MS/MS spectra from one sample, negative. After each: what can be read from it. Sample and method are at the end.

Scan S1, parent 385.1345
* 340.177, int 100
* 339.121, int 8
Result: Ion formula C14H25O12-; adduct and structure open. Another ion of the same compound would help confirm this. Much of the strong signal is not assigned to this ion. Retention time: 1232 s. CE 35.

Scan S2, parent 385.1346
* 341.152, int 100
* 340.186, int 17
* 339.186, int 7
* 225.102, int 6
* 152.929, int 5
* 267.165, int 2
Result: Best ion formula, uncertain: C14H25O12-. Another ion of the same compound would help confirm this. Much of the strong signal is not assigned to this ion. Retention time: 1280 s. CE 35.

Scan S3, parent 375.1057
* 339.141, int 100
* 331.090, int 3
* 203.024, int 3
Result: Best ion formula, uncertain: C13H24ClO10-. Another ion of the same compound would help confirm this. Much of the strong signal is not assigned to this ion. Retention time: 1234 s. CE 35.

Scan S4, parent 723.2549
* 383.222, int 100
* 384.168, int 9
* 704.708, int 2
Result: Formula candidates: C40H39N2O11-, score 0.23. Retention time: 1259 s. CE 35.

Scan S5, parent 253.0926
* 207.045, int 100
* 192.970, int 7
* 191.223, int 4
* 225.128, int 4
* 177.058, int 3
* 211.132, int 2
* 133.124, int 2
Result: Best ion formula, uncertain: C9H17O8-. Much of the strong signal is not assigned to this ion. Retention time: 1242 s. CE 35.

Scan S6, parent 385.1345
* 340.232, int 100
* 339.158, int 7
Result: Ion formula C14H25O12-; adduct and structure open. Another ion of the same compound would help confirm this. Much of the strong signal is not assigned to this ion. Retention time: 1230 s. CE 35.

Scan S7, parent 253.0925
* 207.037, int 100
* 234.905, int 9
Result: Best ion formula, uncertain: C9H17O8-. This scan alone may not settle the call. Much of the strong signal is not assigned to this ion. Retention time: 1278 s. CE 35.

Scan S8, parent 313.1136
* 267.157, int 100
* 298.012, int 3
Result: Best ion formula, uncertain: C11H21O10-. Another ion of the same compound would help confirm this. Much of the strong signal is not assigned to this ion. Retention time: 1271 s. CE 35.

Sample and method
Listed for the study as a whole: Petroselinum crispum, blank sample
Mass spectrometer: LTQ-FT (Thermo Fisher Scientific)
Run details: organism: Petroselinum crispum; treatment: cultivation shelf grown; cultivar: Paramount; tissue: shoot
Title: LC-MS analysis of parsley
